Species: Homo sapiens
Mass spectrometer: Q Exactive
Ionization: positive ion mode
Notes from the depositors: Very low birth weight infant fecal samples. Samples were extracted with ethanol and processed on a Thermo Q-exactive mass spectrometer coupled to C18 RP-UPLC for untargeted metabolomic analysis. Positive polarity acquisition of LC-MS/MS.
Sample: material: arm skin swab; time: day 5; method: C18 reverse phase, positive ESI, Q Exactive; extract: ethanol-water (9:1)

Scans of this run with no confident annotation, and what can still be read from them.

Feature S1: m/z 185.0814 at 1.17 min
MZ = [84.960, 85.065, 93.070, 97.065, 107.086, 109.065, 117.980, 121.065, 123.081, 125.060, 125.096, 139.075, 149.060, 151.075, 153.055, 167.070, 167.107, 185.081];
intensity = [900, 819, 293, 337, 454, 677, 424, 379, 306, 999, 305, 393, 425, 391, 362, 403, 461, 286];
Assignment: C9H13O4+; most likely C9H12O4 as [M+H]+. No structure assigned.
Peak formulas, by exact mass: 185.081: precursor; 167.070: C9H11O3+ (H2O lost); 153.055: C8H9O3+ (CH4O lost); 149.060: C9H9O2+ (2 H2O lost); 139.075: C8H11O2+ (CH2O2 lost); 125.060: C7H9O2+ (C2H4O2 lost); 121.065: C8H9O+ (CH2O2 + H2O lost); 109.065: C7H9O+ (C2H4O3 lost); 107.086: C8H11+ (CH2O4 lost); 97.065: C6H9O+ (C3H4O3 lost); 93.070: C7H9+ (C2H4O4 lost); 85.065: C5H9O+

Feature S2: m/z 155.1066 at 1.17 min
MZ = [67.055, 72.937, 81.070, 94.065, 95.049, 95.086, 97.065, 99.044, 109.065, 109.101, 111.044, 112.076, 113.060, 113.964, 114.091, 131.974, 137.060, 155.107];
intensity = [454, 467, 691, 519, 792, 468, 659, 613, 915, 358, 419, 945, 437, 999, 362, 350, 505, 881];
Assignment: C9H15O2+; most likely C9H14O2 as [M+H]+. No structure assigned.
Peak formulas, by exact mass: 155.107: precursor; 113.060: C6H9O2+ (C3H6 lost); 111.044: C6H7O2+ (C3H8 lost); 109.101: C8H13+ (CH2O2 lost); 109.065: C7H9O+ (C2H6O lost); 99.044: C5H7O2+ (C4H8 lost); 97.065: C6H9O+ (C3H6O lost); 95.086: C7H11+ (C2H4O2 lost); 95.049: C6H7O+ (C3H8O lost); 81.070: C6H9+ (C3H6O2 lost); 67.055: C5H7+ (C4H8O2 lost)

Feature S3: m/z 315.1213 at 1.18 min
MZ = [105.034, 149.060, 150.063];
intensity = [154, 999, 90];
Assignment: [M+H]+ of C18H18O5, probably Diethylene glycol dibenzoate, O=C(OCCOCCOC(=O)c1ccccc1)c1ccccc1.
Peak formulas, by exact mass: 149.060: C9H9O2+; 105.034: C7H5O+ benzoyl
Ranked candidates for C18H18O5 [M+H]+: Diethylene glycol dibenzoate, O=C(OCCOCCOC(=O)c1ccccc1)c1ccccc1 (0.84); other (0.16)

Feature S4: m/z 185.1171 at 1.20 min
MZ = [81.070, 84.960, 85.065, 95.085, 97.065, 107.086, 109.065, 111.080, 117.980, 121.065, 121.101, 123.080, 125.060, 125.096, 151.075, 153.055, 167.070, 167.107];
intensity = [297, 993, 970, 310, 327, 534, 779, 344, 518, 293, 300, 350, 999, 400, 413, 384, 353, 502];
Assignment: C10H17O3+; most likely C10H16O3 as [M+H]+. No structure assigned.
Peak formulas, by exact mass: 167.107: C10H15O2+ (H2O lost); 151.075: C9H11O2+ (CH6O lost); 125.060: C7H9O2+ (C3H8O lost); 121.065: C8H9O+ (C2H8O2 lost); 111.080: C7H11O+ (C3H6O2 lost); 109.065: C7H9O+ (C3H8O2 lost); 107.086: C8H11+ (C2H6O3 lost); 97.065: C6H9O+ (C4H8O2 lost); 95.085: C7H11+ (C3H6O3 lost); 85.065: C5H9O+; 81.070: C6H9+

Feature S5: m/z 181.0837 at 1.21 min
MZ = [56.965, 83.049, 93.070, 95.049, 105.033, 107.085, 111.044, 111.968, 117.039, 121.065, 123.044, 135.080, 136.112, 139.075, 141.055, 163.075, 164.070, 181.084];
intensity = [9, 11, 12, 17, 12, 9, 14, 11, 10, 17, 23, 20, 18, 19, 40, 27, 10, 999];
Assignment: Ion formula probably C8H14NaO3+.

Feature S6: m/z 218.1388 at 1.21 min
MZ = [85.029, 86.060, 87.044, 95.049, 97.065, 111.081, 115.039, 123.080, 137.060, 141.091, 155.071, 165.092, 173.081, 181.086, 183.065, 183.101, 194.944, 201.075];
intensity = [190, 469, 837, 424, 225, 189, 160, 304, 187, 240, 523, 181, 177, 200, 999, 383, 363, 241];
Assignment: The ion is C10H20NO4+.
Peak formulas, by exact mass: 183.101: C10H15O3+ (H2O + NH3 lost); 173.081: C8H13O4+ (C2H7N lost); 165.092: C10H13O2+ (2 H2O + NH3 lost); 155.071: C8H11O3+ (C2H9NO lost); 141.091: C8H13O2+ (C2H7NO2 lost); 137.060: C8H9O2+ (C2H11NO2 lost); 115.039: C5H7O3+; 111.081: C7H11O+; 97.065: C6H9O+; 95.049: C6H7O+; 87.044: C4H7O2+; 85.029: C4H5O2+

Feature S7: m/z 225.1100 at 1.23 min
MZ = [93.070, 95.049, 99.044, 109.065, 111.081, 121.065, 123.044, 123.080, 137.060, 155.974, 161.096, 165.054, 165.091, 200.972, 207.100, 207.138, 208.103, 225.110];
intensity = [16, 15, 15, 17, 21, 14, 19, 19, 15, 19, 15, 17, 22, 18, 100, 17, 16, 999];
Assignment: C10H18NaO4+; most likely C10H18O4 as [M+Na]+. No structure assigned. A better scan would help confirm this.
Peak formulas, by exact mass: 225.110: precursor; 207.100: C10H16NaO3+ (H2O lost); 165.091: C10H13O2+ (H5NaO2 lost); 137.060: C8H9O2+ (C2H9NaO2 lost); 123.044: C7H7O2+; 121.065: C8H9O+; 111.081: C7H11O+; 109.065: C7H9O+; 99.044: C5H7O2+; 95.049: C6H7O+; 93.070: C7H9+
Ranked candidates for C10H18O4 [M+Na]+: Sebacic acid, O=C(O)CCCCCCCCC(=O)O (0.10); other (0.90)

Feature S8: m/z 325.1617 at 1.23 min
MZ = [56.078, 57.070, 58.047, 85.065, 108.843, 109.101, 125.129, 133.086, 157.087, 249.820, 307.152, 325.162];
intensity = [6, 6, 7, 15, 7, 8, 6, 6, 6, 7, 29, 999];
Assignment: Ion formula probably C15H26NaO6+.
Peak formulas, by exact mass: 325.162: precursor; 307.152: C15H24NaO5+ (H2O lost); 157.087: C8H13O3+; 133.086: C6H13O3+; 109.101: C8H13+; 85.065: C5H9O+; 57.070: C4H9+
